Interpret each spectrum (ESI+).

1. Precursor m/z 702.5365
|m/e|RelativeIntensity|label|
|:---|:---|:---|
|89.062|49||
|111.114|55||
|117.090|86|C6H13O2+|
|127.144|84||
|133.086|1000|C6H13O3+|
|134.090|91||
|141.165|64|C10H21+|
|161.120|51||
|175.098|120|C8H15O4+|
|177.112|596|C8H17O4+|
|178.116|104||
|183.211|330|C13H27+|
|184.213|49||
|221.139|237|C10H21O5+|
|222.142|79||
|265.165|126|C12H25O6+|
|271.263|139|C17H35O2+|
|272.261|47|C16H34NO2+|
|283.179|70||
|309.190|50|C14H29O7+|
|315.288|147|C19H39O3+|
|316.289|73||
|353.217|78|C16H33O8+|
|397.243|55||
|503.306|132|C22H47O12+|
|685.507|270|C35H73O12+|
|686.518|68||
|702.540|238|C35H76NO12+ (precursor)|
Result: Tentatively CCCCCCCCCCCCCOCCOCCOCCOCCOCCOCCOCCOCCOCCOCCOCCO or a related isomer (C35H72O12, [M+NH4]+). Likely class: Organooxygen compounds. Retention time: 9.0 min.
Structure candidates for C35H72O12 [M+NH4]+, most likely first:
41% CCCCCCCCCCCCCOCCOCCOCCOCCOCCOCCOCCOCCOCCOCCOCCO
7% CC(C)CCCCCCCCCCOCCOCCOCCOCCOCCOCCOCCOCCOCCOCCOCCO
52% not listed

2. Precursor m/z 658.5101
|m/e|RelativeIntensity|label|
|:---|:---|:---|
|113.133|56|C8H17+|
|117.090|109|C6H13O2+|
|127.146|87||
|131.069|70|C6H11O3+|
|133.086|1000|C6H13O3+|
|134.090|85||
|141.162|47|C10H21+|
|175.097|59|C8H15O4+|
|177.112|855|C8H17O4+|
|178.115|84||
|183.211|187|C13H27+|
|221.136|184|C10H21O5+|
|223.155|45|C10H23O5+|
|227.238|158|C15H31O+|
|239.149|50|C10H23O6+|
|265.166|109|C12H25O6+|
|271.263|222|C17H35O2+|
|272.268|59||
|309.189|89|C14H29O7+|
|315.288|172|C19H39O3+|
|316.290|52||
|415.260|43||
|459.282|244|C20H43O11+|
|460.284|54||
|641.483|365|C33H69O11+|
|642.484|181||
|658.509|257|C33H72NO11+ (precursor)|
Result: Tentatively C13-Alcohol-10-ethoxylate, CCCCCCCCCCCCCOCCOCCOCCOCCOCCOCCOCCOCCOCCOCCO or a related isomer (C33H68O11, [M+NH4]+). Likely class: Organooxygen compounds. Retention time: 9.0 min.
Structure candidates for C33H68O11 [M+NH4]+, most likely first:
41% C13-Alcohol-10-ethoxylate, CCCCCCCCCCCCCOCCOCCOCCOCCOCCOCCOCCOCCOCCOCCO
4% CC(C)CCCCCCCCCCOCCOCCOCCOCCOCCOCCOCCOCCOCCOCCO
55% not listed

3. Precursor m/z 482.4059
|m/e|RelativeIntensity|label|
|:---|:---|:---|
|97.101|79|C7H13+|
|117.095|56||
|133.086|1000||
|134.092|58||
|141.163|63|C10H21+|
|151.096|93|C6H15O4+|
|177.112|524||
|178.117|75||
|183.210|254|C13H27+|
|195.121|135|C8H19O5+|
|221.135|88||
|227.235|57|C15H31O+|
|239.149|126|C10H23O6+|
|240.150|80||
|271.257|68||
|283.176|484|C12H27O7+|
|284.178|61||
|315.292|74||
|377.327|53|C21H45O5+|
|421.353|59|C23H49O6+|
|465.375|360|C25H53O7+|
|466.381|108||
|467.382|55||
|480.360|77||
Result: C25H56NO7+; most likely C25H52O7 as [M+NH4]+. No structure assigned. Retention time: 9.1 min.
Structure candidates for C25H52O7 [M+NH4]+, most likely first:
24% CCCCCCCCCCCCCOCCOCCOCCOCCOCCOCCO
8% CCCCCCCCCCCC(C)OCCOCCOCCOCCOCCOCCO (in silico)
68% not listed

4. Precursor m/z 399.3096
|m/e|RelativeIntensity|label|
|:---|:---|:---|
|311.294|110|C20H39O2+|
|312.298|23||
|399.310|1000|C21H44NaO5+ (precursor)|
Result: Tentatively 2-[2-[2-(2-tridecan-7-yloxyethoxy)ethoxy]ethoxy]ethanol, CCCCCCC(CCCCCC)OCCOCCOCCOCCO or a related isomer (C21H44O5, [M+Na]+). Likely class: Organooxygen compounds. Another ion of the same compound would help confirm this. Retention time: 9.2 min.

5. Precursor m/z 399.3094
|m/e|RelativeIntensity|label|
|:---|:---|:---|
|311.294|114|C20H39O2+|
|312.296|23||
|399.308|1000|C21H44NaO5+ (precursor)|
Result: Tentatively 2-[2-[2-(2-tridecan-7-yloxyethoxy)ethoxy]ethoxy]ethanol, CCCCCCC(CCCCCC)OCCOCCOCCOCCO or a related isomer (C21H44O5, [M+Na]+). Another ion of the same compound would help confirm this. Retention time: 9.3 min.

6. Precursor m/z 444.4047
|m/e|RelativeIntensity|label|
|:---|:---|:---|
|311.294|1000|C20H39O2+|
|312.298|222||
|325.311|52|C21H41O2+|
|444.405|135|C26H54NO4+ (precursor)|
Result: Ion formula probably C26H54NO4+. Retention time: 9.3 min.
Structure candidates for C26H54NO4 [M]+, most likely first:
11% CCCCCCCCCCCCCCCCCC(=O)OCC[N+](C)(C)CCOCCO (in silico)
89% not listed

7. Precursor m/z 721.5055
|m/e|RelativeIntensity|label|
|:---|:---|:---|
|133.084|16|C6H13O3+|
|687.420|12||
|721.505|1000|C36H74NaO12+ (precursor)|
Result: C36H74NaO12+; most likely C36H74O12 as [M+Na]+. No structure assigned. Likely class: Organooxygen compounds. Another ion of the same compound would help confirm this. Retention time: 9.4 min.

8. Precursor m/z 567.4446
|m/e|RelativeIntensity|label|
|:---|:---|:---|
|133.086|77|C6H13O3+|
|215.127|921|C11H19O4+|
|311.294|1000|C20H39O2+|
|312.295|125||
Result: C30H63O9+; most likely C30H62O9 as [M+H]+. No structure assigned. A better scan would help confirm this. Retention time: 9.6 min.
Structure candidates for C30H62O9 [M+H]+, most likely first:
39% CCCCCCCCCCCCCCOCCOCCOCCOCCOCCOCCOCCOCCO
61% not listed

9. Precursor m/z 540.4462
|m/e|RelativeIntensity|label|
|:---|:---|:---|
|131.072|58||
|133.086|1000||
|134.090|91||
|141.164|56|C10H21+|
|155.179|53|C11H23+|
|177.112|622||
|178.115|64||
|187.133|189|C10H19O3+|
|195.123|61|C8H19O5+|
|197.226|125|C14H29+|
|221.139|93||
|239.149|109|C10H23O6+|
|241.250|81|C16H33O+|
|283.173|71|C12H27O7+|
|285.278|103|C18H37O2+|
|309.188|69||
|311.294|311||
|312.297|103||
|327.199|434|C14H31O8+|
|328.201|138||
|329.304|75||
|523.420|206|C28H59O8+|
|524.425|94||
|540.440|95||
Result: C28H62NO8+; most likely C28H58O8 as [M+NH4]+. No structure assigned. A better scan would help confirm this. Retention time: 9.6 min.
Structure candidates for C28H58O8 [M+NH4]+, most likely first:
36% CCCCCCCCCCCCCCOCCOCCOCCOCCOCCOCCOCCO
64% not listed

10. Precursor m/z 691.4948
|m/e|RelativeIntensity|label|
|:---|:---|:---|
|133.086|35|C6H13O3+|
|144.070|26||
|177.113|43|C8H17O4+|
|221.137|20|C10H21O5+|
|691.496|1000|C35H72NaO11+ (precursor)|
Result: C35H72NaO11+; most likely C35H72O11 as [M+Na]+. No structure assigned. Another ion of the same compound would help confirm this. Retention time: 9.9 min.

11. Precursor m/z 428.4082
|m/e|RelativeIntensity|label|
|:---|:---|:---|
|311.292|50|C20H39O2+|
|339.325|1000|C22H43O2+|
|340.331|331||
|341.329|78||
|428.409|106|C26H54NO3+ (precursor)|
Result: C26H54NO3+; most likely C26H54NO3 as [M]+. No structure assigned. Retention time: 9.9 min.
Structure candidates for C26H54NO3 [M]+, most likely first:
17% CCCCCCCCCCCCCCCCCCCC(=O)OCC[N+](C)(C)CCO (in silico)
83% not listed

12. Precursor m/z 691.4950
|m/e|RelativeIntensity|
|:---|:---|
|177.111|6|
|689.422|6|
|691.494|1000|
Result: Ion formula probably C35H72NaO11+. A better scan would help confirm this. Retention time: 9.9 min.

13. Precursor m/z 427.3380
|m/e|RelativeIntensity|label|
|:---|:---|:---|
|339.324|614|C22H43O2+|
|340.327|129||
|427.337|1000|C23H48NaO5+ (precursor)|
Result: Tentatively 2-[2-[2-(2-pentadecoxyethoxy)ethoxy]ethoxy]ethanol, CCCCCCCCCCCCCCCOCCOCCOCCOCCO or a related isomer (C23H48O5, [M+Na]+). Likely class: Organooxygen compounds. Another ion of the same compound would help confirm this. Retention time: 9.9 min.

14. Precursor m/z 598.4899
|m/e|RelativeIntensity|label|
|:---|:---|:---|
|97.102|46|C7H13+|
|113.134|58|C8H17+|
|117.091|81|C6H13O2+|
|127.150|45||
|133.086|1000||
|134.088|81||
|155.179|51|C11H23+|
|169.194|53|C12H25+|
|175.094|40||
|177.112|618||
|178.115|55||
|195.123|58|C8H19O5+|
|211.241|190|C15H31+|
|221.139|107||
|239.145|72|C17H19O+|
|243.157|64|C13H23O4+|
|255.265|48|C17H35O+|
|265.166|47|C12H25O6+|
|283.172|55||
|299.294|191|C19H39O2+|
|300.294|52||
|327.200|89|C14H31O8+|
|328.206|41||
|343.319|87||
|371.228|342|C16H35O9+|
|372.228|91||
|581.461|298|C31H65O9+|
|582.464|151||
|598.486|132|C31H68NO9+ (precursor)|
Result: Tentatively CCCCCCCCCCCCCCCOCCOCCOCCOCCOCCOCCOCCOCCO or a related isomer (C31H64O9, [M+NH4]+). Likely class: Organooxygen compounds. Retention time: 10.0 min.
Structure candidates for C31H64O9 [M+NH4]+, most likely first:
41% CCCCCCCCCCCCCCCOCCOCCOCCOCCOCCOCCOCCOCCO
59% not listed

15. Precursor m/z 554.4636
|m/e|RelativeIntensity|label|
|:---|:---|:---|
|89.059|54||
|117.092|49|C6H13O2+|
|127.150|51|C9H19+|
|133.086|1000||
|134.089|172||
|141.162|44|C10H21+|
|155.179|55|C11H23+|
|177.112|574||
|178.113|72||
|195.122|93|C8H19O5+|
|199.132|226|C11H19O3+|
|200.137|44||
|211.240|172|C15H31+|
|221.138|83||
|239.149|113|C10H23O6+|
|283.175|139|C12H27O7+|
|299.292|101|C19H39O2+|
|300.304|48||
|311.292|336||
|312.296|75||
|313.298|45||
|327.199|419|C14H31O8+|
|328.205|89||
|343.315|84||
|537.437|304|C29H61O8+|
|538.440|76||
|554.469|150||
Result: Tentatively CCCCCCCCCCCCCCCOCCOCCOCCOCCOCCOCCOCCO or a related isomer (C29H60O8, [M+NH4]+). Likely class: Organooxygen compounds. Retention time: 10.1 min.
Structure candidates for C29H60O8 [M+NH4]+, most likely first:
53% CCCCCCCCCCCCCCCOCCOCCOCCOCCOCCOCCOCCO
47% not listed

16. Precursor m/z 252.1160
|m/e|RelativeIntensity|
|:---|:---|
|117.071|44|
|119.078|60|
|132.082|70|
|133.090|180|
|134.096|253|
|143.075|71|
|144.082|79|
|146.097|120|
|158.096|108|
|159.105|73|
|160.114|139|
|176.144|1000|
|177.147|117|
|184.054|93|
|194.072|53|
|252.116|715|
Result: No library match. Tentative formulas, best first: C12H18N3OS+ 0.33. Retention time: 14.2 min.

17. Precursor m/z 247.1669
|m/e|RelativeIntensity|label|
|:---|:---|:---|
|107.060|104|C6H7N2+|
|124.087|1000|C6H10N3+|
|125.090|71||
|148.087|370|C8H10N3+|
|165.113|110|C8H13N4+|
|189.114|52|C10H13N4+|
Result: Ion formula probably C12H19N6+. Retention time: 14.3 min.

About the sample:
Species named by the depositors: Homo sapiens
Mass spectrometer: maXis
Preparation in this study: Dust extracts analysed by reversed-phase LC on a Bruker maXis QTOF, positive mode data-dependent MS/MS, m/z 50-2000, 16 min gradient.
Run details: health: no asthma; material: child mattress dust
Data set: Mattress Dust
Accession: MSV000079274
